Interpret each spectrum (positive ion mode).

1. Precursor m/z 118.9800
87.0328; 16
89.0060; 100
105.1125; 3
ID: Reads as inorganic or metal-containing ion. A better scan would help confirm this. Eluted at 616 s.

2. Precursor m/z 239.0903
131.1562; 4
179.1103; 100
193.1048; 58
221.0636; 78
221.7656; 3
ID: Ion formula probably C12H15O5+. A better scan would help confirm this. Some main peaks are unassigned, so the spectrum may be mixed. Eluted at 616 s.

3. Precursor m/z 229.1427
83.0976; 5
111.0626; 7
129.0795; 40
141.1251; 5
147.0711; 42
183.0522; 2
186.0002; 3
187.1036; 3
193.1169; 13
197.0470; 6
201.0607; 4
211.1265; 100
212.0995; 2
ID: Ion formula probably C12H21O4+. A better scan would help confirm this. Some main peaks are unassigned, so the spectrum may be mixed. Eluted at 615 s.

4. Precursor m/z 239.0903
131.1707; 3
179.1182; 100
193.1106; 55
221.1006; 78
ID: Ion formula probably C12H15O5+. A better scan would help confirm this. Some main peaks are unassigned, so the spectrum may be mixed. Eluted at 615 s.

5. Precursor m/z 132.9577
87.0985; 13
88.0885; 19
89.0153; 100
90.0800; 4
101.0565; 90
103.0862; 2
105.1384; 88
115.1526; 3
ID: Reads as inorganic or metal-containing ion. A better scan would help confirm this. Eluted at 615 s.

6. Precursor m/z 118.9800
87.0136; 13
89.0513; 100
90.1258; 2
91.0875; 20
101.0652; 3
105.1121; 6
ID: Reads as inorganic or metal-containing ion. A better scan would help confirm this. Eluted at 615 s.

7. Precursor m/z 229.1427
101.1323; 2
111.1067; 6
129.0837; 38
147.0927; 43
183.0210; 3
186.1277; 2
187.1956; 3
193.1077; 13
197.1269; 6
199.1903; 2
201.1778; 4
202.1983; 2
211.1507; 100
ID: Ion formula probably C12H21O4+. A better scan would help confirm this. Some main peaks are unassigned, so the spectrum may be mixed. Eluted at 614 s.

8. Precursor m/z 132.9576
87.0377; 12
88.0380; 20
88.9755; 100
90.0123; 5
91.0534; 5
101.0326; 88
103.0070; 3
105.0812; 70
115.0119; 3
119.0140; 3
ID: Reads as inorganic or metal-containing ion. A better scan would help confirm this. Eluted at 615 s.

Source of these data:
Organism or sample type: Homo sapiens
MS platform: LTQ Orbitrap Velos (Thermo Scientific)
Sample: material: maternal plasma
Project: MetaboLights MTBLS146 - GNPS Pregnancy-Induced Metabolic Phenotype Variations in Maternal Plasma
